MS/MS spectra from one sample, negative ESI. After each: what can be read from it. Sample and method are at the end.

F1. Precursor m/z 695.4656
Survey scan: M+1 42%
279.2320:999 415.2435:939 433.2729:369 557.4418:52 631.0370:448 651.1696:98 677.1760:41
Main product ions: 433.2729 C22H42O6P-, 279.2320 C18H31O2-. Ion C39H68O8P-, likely [M-H]- of C39H69O8P; structure open. Observed at 72.6 min. Energy setting: 35.

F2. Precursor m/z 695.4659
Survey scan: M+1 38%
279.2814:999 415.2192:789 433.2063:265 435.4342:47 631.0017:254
Tentative composition C39H68O8P-. This scan alone may not settle the call. Much of the strong signal is not assigned to this ion. Observed at 72.7 min. Energy setting: 35.

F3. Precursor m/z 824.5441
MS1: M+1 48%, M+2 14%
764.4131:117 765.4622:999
Tentative composition C45H79NO10P-. Observed at 72.7 min. Energy setting: 35.

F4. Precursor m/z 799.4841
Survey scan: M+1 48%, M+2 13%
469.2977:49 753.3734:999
Tentative composition C42H71O14-. This scan alone may not settle the call. Much of the strong signal is not assigned to this ion. Observed at 72.8 min. Energy setting: 35.

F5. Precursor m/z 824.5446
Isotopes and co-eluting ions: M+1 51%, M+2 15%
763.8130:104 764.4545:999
Tentative composition C45H79NO10P-. This scan alone may not settle the call. Much of the strong signal is not assigned to this ion. Observed at 72.8 min. Energy setting: 35.

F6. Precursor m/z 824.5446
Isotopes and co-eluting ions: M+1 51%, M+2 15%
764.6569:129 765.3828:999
Tentative composition C45H79NO10P-. Much of the strong signal is not assigned to this ion. Observed at 72.8 min. Energy setting: 35.

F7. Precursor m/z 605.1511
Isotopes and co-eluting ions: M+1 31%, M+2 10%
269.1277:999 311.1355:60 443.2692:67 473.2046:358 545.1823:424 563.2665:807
Tentative composition C28H29O15-. This scan alone may not settle the call. Much of the strong signal is not assigned to this ion. Observed at 72.8 min. Energy setting: 35.

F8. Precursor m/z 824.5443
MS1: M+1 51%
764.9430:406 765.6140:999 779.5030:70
Tentative composition C45H79NO10P-. Much of the strong signal is not assigned to this ion. Observed at 72.9 min. Energy setting: 35.

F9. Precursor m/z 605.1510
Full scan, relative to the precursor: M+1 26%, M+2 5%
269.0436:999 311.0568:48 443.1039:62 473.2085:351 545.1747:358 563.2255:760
Tentative composition C28H29O15-. This scan alone may not settle the call. Much of the strong signal is not assigned to this ion. Observed at 72.9 min. Energy setting: 35.

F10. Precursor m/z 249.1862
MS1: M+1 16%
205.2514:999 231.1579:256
Tentative composition C16H25O2-. This scan alone may not settle the call. Much of the strong signal is not assigned to this ion. Observed at 73.2 min. Energy setting: 35.

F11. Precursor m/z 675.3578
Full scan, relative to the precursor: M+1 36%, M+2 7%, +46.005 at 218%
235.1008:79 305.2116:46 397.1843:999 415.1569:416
Tentative formulas, best first: C37H55O9S- (score 0.57, explains 94%). Top candidate: [M-H]- of C37H56O9S. If C37H55O9S-: fragment formulas: 415.1569 C23H27O5S-, 397.1843 C24H29O3S-, 305.2116 C19H29O3-, 235.1008 C10H19O4S-. Observed at 73.7 min. Energy setting: 35.

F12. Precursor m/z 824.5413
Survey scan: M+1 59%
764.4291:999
Tentative composition C45H79NO10P-. This scan alone may not settle the call. Much of the strong signal is not assigned to this ion. Observed at 73.7 min. Energy setting: 35.

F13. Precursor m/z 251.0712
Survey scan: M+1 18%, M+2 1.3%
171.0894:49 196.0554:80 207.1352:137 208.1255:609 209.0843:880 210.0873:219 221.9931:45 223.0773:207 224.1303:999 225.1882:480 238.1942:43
Losses from the precursor: CO to 223.0773. Tentative composition C16H11O3-. Much of the strong signal is not assigned to this ion. Observed at 73.8 min. Energy setting: 35.

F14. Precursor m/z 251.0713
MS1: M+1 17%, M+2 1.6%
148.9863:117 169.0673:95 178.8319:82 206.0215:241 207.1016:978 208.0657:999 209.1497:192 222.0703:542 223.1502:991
Tentative composition C16H11O3-. This scan alone may not settle the call. Observed at 73.8 min. Energy setting: 35.

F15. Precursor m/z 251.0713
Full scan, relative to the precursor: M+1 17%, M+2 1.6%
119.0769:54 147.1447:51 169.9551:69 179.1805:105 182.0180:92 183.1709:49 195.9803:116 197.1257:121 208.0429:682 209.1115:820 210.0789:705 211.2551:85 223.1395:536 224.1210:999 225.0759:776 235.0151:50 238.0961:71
Tentative composition C16H11O3-. This scan alone may not settle the call. Much of the strong signal is not assigned to this ion. Observed at 73.8 min. Energy setting: 35.

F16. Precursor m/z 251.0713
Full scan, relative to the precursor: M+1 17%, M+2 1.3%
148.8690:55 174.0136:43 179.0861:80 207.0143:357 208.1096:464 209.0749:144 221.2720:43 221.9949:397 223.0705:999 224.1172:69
Tentative composition C16H11O3-. Observed at 73.9 min. Energy setting: 35.

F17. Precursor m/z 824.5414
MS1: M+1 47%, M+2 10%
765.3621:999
Tentative composition C45H79NO10P-. This scan alone may not settle the call. Much of the strong signal is not assigned to this ion. Observed at 73.9 min. Energy setting: 35.

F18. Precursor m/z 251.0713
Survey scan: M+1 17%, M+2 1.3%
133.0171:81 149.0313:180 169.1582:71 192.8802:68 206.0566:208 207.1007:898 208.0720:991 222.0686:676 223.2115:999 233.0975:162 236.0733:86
Tentative composition C16H11O3-. This scan alone may not settle the call. Observed at 74.0 min. Energy setting: 35.

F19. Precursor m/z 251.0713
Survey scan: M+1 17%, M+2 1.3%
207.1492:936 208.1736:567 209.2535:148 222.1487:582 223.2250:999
Tentative composition C16H11O3-. This scan alone may not settle the call. Observed at 74.0 min. Energy setting: 35.

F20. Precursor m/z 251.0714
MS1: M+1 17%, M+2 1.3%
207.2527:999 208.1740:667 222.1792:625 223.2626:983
Tentative composition C16H11O3-. This scan alone may not settle the call. Observed at 74.1 min. Energy setting: 35.

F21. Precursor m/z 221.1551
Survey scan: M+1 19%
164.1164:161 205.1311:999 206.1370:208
Tentative composition C14H21O2-. This scan alone may not settle the call. Much of the strong signal is not assigned to this ion. Observed at 74.1 min. Energy setting: 35.

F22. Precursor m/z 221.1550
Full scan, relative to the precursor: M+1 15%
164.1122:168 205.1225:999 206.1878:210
Ion C14H21O2-, likely [M-H]- of C14H22O2; structure open. This scan alone may not settle the call. (p = 0.77). Observed at 74.2 min. Energy setting: 35.
Structure candidates for C14H22O2 [M-H]-, most likely first: 2,5-Di-tert-butylhydroquinone, CC(C)(C)c1cc(O)c(C(C)(C)C)cc1O, p=0.29 | 2,6-Di-tert-butylhydroquinone, CC(C)(C)c1cc(O)cc(C(C)(C)C)c1O, p=0.04 | not listed, p=0.67

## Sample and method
Listed for the study as a whole: Petroselinum crispum, blank sample
Acquired on: LTQ-FT (Thermo Fisher Scientific)
This injection: tissue: shoot; treatment: greenhouse grown, 34S labeled; cultivar: Paramount
Study: LC-MS analysis of parsley
